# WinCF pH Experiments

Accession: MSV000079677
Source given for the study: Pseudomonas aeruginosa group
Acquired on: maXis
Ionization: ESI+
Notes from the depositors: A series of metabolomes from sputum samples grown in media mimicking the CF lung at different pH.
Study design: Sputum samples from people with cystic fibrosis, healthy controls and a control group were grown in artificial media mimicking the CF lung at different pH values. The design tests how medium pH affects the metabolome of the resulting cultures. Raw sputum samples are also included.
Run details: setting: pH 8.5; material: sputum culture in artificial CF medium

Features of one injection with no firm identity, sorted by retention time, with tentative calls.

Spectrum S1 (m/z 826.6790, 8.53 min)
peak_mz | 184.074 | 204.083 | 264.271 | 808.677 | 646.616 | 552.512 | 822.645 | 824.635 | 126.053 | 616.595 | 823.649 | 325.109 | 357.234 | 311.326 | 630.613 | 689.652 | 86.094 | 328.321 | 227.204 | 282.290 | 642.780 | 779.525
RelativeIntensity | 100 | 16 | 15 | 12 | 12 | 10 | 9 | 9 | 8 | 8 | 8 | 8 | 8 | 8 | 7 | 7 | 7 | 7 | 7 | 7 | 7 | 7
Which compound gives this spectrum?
Ion formula probably C47H93N3O6P+. Confidence 0.57.
Fragment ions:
  552.512 C33H66N3O3+
  328.321 C20H42NO2+
  282.290 C17H36N3+

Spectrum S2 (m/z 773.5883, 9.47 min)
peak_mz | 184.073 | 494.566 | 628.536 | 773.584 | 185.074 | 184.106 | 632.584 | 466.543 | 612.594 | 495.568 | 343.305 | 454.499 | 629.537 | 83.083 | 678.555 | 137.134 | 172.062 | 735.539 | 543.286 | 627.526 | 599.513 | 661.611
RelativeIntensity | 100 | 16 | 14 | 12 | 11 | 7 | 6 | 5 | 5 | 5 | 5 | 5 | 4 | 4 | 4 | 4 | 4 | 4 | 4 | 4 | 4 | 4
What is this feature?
Ion formula probably C43H83NO8P+.

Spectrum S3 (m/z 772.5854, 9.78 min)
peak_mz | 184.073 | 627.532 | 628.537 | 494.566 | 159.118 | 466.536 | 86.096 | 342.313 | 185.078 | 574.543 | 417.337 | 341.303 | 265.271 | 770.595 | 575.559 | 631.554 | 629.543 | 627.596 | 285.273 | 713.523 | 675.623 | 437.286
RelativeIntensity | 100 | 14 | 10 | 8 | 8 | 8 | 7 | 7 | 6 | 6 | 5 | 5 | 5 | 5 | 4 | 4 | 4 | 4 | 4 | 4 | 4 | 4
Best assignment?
Ion formula probably C43H83NO8P+. Class: Glycerophospholipids. Confidence 0.89.
Fragment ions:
  627.532 C41H71O4+
  574.543 C34H72NO5+
  494.566 C34H72N+
  466.536 C32H68N+
  417.337 C27H45O3+
  342.313 C24H40N+
  341.303 C21H41O3+
  86.096 C5H12N+

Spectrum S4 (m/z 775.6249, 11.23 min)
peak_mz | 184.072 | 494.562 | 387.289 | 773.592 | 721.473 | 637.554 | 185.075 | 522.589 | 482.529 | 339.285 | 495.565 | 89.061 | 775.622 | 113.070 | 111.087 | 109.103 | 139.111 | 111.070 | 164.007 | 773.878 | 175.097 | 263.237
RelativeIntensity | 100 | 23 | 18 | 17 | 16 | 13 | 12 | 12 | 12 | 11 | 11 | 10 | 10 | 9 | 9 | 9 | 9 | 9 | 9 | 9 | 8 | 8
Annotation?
Low-mass fragments fit 113.070 C5H9N2O+.

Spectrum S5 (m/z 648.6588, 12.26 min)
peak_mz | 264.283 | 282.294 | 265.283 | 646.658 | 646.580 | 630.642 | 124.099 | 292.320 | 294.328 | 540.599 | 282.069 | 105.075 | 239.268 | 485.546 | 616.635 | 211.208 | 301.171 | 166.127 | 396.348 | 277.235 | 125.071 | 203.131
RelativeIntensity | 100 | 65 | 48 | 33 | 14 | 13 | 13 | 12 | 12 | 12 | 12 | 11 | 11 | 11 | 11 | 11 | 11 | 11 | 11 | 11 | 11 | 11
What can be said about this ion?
Losses from the precursor: CH4O to 616.635. Low-mass fragments fit 125.071 C6H9N2O+.

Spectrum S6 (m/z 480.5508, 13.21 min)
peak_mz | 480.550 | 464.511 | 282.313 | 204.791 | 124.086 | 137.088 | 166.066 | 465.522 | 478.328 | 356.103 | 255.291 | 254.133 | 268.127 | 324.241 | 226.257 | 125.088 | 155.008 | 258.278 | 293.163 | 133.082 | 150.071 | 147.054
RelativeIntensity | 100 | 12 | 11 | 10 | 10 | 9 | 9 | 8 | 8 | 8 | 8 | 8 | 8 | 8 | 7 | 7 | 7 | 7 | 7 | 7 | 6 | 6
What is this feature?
Ion formula probably C33H70N+.
